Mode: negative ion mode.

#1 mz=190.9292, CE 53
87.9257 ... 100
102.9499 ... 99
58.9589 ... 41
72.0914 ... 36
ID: Reads as inorganic or metal-containing ion. (p = 0.65). Elutes at 18.1 min.

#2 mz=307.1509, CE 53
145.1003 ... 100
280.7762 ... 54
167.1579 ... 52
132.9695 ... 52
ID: Ion formula C12H23N2O7-; adduct and structure open. A better scan would help confirm this. Much of the strong signal is not assigned to this ion. Elutes at 17.6 min.

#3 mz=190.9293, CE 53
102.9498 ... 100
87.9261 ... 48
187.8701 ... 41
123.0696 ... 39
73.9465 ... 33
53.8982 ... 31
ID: Reads as inorganic or metal-containing ion. (p = 0.65). Elutes at 17.7 min.

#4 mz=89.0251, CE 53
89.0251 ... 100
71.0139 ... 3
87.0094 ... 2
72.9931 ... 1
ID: Likely formula C3H6O3 ([M-H]-, ion C3H5O3-). (p = 0.84). Elutes at 17.9 min.
Chance of each structure for C3H6O3 [M-H]-: Lactic acid, CC(O)C(=O)O 17%; 1,1-dihydroxypropan-2-one, CC(=O)C(O)O 8%; Dihydroxyacetone, O=C(CO)CO 6%; prop-2-ene-1,1,2-triol, C=C(O)C(O)O 5%; 3,3-dihydroxypropanal, O=CCC(O)O 4%; none of these 60%
Annotated peaks: 89.0251: C3H5O3- (precursor); 72.9931: C2HO3- (loss of CH4); 71.0139: C3H3O2- (loss of H2O)

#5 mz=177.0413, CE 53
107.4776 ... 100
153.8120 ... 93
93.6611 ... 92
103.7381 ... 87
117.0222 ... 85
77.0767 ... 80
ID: Best ion formula, uncertain: C7H5N4O2-. Much of the strong signal is not assigned to this ion. Elutes at 17.7 min.

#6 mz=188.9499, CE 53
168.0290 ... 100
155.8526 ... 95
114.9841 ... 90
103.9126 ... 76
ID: Reads as inorganic or metal-containing ion. (p = 0.65). Elutes at 18.0 min.

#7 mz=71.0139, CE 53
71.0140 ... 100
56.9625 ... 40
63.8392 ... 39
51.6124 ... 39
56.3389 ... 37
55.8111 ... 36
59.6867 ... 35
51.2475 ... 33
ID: Best ion formula, uncertain: C3H3O2-. Another ion of the same compound would help confirm this. Much of the strong signal is not assigned to this ion. Elutes at 17.5 min.

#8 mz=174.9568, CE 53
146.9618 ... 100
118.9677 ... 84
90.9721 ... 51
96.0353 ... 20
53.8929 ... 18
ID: Probably not a sample metabolite as such: calcium adduct ion, CaC3H3O6-. (p = 0.89). Elutes at 18.2 min.

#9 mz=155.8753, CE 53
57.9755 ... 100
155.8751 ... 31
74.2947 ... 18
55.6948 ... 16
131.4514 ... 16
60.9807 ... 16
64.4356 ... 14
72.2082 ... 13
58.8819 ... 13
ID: Reads as inorganic or metal-containing ion. A better scan would help confirm this. (p = 0.78). Elutes at 17.6 min.

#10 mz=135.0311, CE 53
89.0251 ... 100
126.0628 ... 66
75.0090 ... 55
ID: Ion formula C5H3N4O-; adduct and structure open. The spectrum may be mixed. Elutes at 18.2 min.

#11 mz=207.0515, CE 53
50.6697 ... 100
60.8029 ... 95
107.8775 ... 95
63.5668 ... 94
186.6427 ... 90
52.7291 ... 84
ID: Best ion formula, uncertain: C7H11O7-. A better scan would help confirm this. Much of the strong signal is not assigned to this ion. Elutes at 17.8 min.

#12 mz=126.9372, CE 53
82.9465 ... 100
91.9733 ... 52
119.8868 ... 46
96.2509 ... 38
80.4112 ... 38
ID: Reads as inorganic or metal-containing ion. A better scan would help confirm this. (p = 0.78). Elutes at 17.8 min.

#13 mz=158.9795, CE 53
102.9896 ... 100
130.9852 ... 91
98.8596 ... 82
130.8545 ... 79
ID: Reads as inorganic or metal-containing ion. (p = 0.65). Elutes at 18.1 min.

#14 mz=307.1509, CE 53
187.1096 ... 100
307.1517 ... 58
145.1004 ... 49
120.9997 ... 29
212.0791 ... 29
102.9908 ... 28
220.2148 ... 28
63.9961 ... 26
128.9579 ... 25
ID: Likely formula C12H24N2O7 ([M-H]-, ion C12H23N2O7-). A better scan would help confirm this. (p = 0.90). Elutes at 18.0 min.
Chance of each structure for C12H24N2O7 [M-H]-: NC(CCCCNC1OC(CO)C(O)C(O)C1O)C(=O)O 15%; fructosyl-lysine, NC(CCCCNCC(=O)C(O)C(O)C(O)CO)C(=O)O 11%; NC(CCCCNC(C=O)C(O)C(O)C(O)CO)C(=O)O 6%; none of these 68%
Annotated peaks: 307.1517: C12H23N2O7- (precursor); 212.0791: C6H14NO7- (loss of C6H9N); 187.1096: C8H15N2O3- (loss of C4H8O4); 63.9961: C4O-•

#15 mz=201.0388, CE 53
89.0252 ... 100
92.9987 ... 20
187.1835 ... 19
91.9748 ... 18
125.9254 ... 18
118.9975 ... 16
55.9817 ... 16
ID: Best ion formula, uncertain: C7H6N4NaO2-. Another ion of the same compound would help confirm this. (p = 0.75). Elutes at 17.6 min.

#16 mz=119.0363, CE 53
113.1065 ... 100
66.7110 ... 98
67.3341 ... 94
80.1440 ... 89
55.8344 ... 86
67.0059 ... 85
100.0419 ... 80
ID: Best ion formula, uncertain: C5H3N4-. Much of the strong signal is not assigned to this ion. The spectrum may be mixed. Elutes at 17.7 min.

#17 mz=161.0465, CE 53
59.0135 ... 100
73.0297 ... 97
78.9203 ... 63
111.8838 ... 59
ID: Best ion formula, uncertain: C7H5N4O-. Another ion of the same compound would help confirm this. Much of the strong signal is not assigned to this ion. Elutes at 18.2 min.

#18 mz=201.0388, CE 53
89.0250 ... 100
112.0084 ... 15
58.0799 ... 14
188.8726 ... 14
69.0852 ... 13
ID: Best ion formula, uncertain: C7H6N4NaO2-. Another ion of the same compound would help confirm this. (p = 0.78). Elutes at 17.9 min.

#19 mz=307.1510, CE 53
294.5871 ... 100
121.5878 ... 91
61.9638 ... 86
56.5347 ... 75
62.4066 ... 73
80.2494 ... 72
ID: Ion formula C12H23N2O7-; adduct and structure open. A better scan would help confirm this. Much of the strong signal is not assigned to this ion. Elutes at 18.1 min.

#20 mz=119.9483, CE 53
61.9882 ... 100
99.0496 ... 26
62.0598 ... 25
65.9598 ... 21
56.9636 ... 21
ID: Reads as inorganic or metal-containing ion. (p = 0.65). Elutes at 17.9 min.

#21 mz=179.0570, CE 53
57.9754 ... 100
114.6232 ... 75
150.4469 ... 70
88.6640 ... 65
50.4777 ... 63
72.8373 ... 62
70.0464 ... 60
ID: Best ion formula, uncertain: C7H7N4O2-. A better scan would help confirm this. Much of the strong signal is not assigned to this ion. Elutes at 17.5 min.

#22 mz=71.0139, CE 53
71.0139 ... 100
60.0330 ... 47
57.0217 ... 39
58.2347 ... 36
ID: Best ion formula, uncertain: C3H3O2-. Another ion of the same compound would help confirm this. Much of the strong signal is not assigned to this ion. Elutes at 18.0 min.

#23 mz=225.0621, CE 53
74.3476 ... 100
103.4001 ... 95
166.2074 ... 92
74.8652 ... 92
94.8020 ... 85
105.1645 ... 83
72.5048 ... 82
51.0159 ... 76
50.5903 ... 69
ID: Best ion formula, uncertain: C8H9N4O4-. Another ion of the same compound would help confirm this. Much of the strong signal is not assigned to this ion. Elutes at 17.5 min.

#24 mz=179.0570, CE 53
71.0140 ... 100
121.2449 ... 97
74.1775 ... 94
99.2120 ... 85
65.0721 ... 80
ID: Best ion formula, uncertain: C7H7N4O2-. A better scan would help confirm this. Much of the strong signal is not assigned to this ion. Elutes at 17.9 min.

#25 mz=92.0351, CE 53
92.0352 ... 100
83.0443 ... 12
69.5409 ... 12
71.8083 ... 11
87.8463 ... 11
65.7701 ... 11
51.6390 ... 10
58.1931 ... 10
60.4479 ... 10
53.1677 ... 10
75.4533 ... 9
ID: Ion formula C2H6NO3-; adduct and structure open. A better scan would help confirm this. Elutes at 18.1 min.

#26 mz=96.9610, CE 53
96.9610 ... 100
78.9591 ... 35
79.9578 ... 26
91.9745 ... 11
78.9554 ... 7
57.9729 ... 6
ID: Reads as inorganic or metal-containing ion. A better scan would help confirm this. (p = 0.78). Elutes at 17.5 min.

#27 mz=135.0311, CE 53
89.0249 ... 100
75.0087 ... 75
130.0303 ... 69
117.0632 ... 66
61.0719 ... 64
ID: Best ion formula, uncertain: C5H3N4O-. The spectrum may be mixed. Elutes at 17.7 min.

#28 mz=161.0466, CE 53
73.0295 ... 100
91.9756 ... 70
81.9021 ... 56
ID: Best ion formula, uncertain: C7H5N4O-. Another ion of the same compound would help confirm this. Elutes at 17.8 min.

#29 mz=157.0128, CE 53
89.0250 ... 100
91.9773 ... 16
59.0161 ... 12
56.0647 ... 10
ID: Best ion formula, uncertain: C5H2N4NaO-. Another ion of the same compound would help confirm this. Much of the strong signal is not assigned to this ion. Elutes at 17.8 min.

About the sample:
Organism: Rattus norvegicus
Mass spectrometer: Thermo Q Exactive Orbitrap
Health: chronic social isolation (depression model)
Time: 3 weeks treatment
Dose: 15 mg/kg/day
Material: serum
Treatment: fluoxetine
This injection: group: Chronic social isolation
Data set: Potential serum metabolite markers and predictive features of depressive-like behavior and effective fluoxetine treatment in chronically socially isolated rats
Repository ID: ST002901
